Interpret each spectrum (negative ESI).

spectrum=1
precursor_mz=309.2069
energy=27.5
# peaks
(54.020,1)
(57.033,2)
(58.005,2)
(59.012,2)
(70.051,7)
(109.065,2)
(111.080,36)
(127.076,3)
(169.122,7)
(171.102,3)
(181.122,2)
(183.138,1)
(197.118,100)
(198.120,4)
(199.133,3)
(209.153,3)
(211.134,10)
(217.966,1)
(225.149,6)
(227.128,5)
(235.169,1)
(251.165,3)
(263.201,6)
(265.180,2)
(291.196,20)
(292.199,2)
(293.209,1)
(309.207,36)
Ion formula probably C18H29O4-. This spectrum alone may not be enough to confirm it.

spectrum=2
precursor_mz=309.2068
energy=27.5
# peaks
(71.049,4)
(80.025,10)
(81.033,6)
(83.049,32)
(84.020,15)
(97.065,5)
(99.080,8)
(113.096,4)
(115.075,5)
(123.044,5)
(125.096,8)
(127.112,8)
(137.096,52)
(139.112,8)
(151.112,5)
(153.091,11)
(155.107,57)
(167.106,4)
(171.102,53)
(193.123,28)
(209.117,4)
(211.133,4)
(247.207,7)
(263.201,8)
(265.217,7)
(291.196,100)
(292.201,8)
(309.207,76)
Losses from the precursor: H2O to 291.196. Low-mass fragments fit 80.025 C3H2N3-. Formula: undetermined. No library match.

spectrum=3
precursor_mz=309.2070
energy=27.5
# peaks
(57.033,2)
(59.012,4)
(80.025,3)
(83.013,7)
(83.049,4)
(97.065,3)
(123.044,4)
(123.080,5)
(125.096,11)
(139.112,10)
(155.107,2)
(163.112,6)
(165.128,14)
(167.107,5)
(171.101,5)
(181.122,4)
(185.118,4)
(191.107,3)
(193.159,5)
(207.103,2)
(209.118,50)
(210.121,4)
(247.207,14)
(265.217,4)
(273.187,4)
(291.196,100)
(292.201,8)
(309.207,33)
Ion formula probably C18H29O4-. This spectrum alone may not be enough to confirm it.
Peaks:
  309.207 precursor
  291.196 C18H27O3-
  273.187 C18H25O2-
  265.217 C17H29O2-
  247.207 C17H27O-

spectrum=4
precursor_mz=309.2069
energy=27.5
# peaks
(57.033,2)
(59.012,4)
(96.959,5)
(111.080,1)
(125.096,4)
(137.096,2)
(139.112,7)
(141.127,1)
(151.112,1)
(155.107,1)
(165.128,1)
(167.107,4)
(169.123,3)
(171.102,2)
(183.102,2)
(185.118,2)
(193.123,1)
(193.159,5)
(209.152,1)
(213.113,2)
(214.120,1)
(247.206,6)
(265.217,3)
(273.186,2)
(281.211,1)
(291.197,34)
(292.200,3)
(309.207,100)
Composition C18H29O4-; not identified further.

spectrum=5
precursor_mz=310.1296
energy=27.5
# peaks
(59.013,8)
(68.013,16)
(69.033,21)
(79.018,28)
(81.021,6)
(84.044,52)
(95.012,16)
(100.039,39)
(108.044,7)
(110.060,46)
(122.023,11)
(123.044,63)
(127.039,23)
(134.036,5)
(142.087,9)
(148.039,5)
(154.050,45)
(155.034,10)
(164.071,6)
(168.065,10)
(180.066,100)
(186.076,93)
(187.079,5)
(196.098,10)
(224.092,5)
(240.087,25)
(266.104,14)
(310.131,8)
Ion C15H20NO6-, likely [M-H]- of C15H21NO6; structure open.

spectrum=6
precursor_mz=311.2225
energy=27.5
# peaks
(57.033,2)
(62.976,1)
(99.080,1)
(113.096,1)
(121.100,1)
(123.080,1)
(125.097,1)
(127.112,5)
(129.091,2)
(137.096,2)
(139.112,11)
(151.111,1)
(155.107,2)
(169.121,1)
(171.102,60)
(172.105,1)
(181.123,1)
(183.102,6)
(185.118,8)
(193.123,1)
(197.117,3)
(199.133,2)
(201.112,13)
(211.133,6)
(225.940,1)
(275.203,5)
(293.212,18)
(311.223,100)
Ion formula probably C18H31O4-. This spectrum alone may not be enough to confirm it.

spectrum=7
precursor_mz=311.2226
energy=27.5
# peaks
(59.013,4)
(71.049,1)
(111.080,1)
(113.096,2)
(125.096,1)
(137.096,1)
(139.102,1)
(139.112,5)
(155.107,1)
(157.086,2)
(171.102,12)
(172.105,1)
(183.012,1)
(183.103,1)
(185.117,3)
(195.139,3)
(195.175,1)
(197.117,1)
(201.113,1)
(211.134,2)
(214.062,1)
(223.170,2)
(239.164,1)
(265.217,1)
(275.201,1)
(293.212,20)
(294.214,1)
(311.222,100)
Ion formula probably C18H31O4-. This spectrum alone may not be enough to confirm it.

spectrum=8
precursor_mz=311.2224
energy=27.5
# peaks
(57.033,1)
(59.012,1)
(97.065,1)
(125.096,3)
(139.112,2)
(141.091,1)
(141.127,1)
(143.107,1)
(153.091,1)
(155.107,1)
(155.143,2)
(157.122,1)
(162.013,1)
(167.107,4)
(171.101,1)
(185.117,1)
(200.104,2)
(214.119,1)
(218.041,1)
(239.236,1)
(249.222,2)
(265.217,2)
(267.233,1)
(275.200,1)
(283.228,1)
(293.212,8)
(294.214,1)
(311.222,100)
Losses from the precursor: H2O to 293.212, CO2 to 267.233, CH2O2 to 265.217. Formula: undetermined. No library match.

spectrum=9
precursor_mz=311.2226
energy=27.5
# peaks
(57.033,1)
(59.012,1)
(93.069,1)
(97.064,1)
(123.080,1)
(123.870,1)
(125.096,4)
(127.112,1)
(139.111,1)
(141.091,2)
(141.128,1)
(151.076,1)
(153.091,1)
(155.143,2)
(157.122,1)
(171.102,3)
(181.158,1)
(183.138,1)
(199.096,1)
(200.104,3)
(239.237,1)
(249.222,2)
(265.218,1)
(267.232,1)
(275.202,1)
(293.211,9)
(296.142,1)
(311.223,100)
Ion formula probably C18H31O4-. This spectrum alone may not be enough to confirm it.

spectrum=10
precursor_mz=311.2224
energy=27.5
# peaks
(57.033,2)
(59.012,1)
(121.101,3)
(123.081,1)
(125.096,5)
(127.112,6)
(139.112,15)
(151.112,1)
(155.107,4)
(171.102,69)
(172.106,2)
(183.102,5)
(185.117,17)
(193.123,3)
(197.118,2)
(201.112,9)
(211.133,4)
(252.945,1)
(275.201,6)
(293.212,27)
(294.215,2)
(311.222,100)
Ion formula probably C18H31O4-. This spectrum alone may not be enough to confirm it.

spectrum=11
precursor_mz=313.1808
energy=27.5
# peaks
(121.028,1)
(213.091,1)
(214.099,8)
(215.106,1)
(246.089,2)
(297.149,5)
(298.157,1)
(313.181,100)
Ion C20H25O3-, likely [M-H]- of C20H26O3; structure open.

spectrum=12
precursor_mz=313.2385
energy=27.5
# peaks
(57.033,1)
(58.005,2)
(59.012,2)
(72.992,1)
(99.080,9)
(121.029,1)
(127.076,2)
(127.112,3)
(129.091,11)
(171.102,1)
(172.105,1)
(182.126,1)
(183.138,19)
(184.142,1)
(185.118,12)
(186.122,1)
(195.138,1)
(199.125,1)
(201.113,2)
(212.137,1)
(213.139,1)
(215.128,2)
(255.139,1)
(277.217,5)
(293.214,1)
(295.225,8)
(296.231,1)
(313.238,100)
Ion formula probably C18H33O4-. This spectrum alone may not be enough to confirm it.

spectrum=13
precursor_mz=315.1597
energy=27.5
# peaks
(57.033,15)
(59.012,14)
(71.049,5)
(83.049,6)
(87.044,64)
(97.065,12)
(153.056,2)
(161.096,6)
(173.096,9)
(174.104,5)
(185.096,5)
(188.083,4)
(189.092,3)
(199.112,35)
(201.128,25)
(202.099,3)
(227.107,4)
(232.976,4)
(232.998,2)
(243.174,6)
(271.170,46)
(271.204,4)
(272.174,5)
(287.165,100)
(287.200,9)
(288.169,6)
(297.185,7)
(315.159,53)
Ion formula probably C19H23O4-.

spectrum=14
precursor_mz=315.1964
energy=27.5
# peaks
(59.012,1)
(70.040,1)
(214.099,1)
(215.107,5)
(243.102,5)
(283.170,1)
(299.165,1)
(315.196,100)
Composition C20H27O3-; not identified further.

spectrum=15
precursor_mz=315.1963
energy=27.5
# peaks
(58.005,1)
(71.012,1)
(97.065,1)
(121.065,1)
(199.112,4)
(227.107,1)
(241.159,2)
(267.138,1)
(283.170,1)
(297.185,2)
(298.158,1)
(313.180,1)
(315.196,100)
Composition C20H27O3-; not identified further.

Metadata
Organism listed for the study: Hydrangea macrophylla
MS platform: Q Exactive
Title: Reference metabolome of Hydrangea macrophylla, several tissues, redundant spectra removed
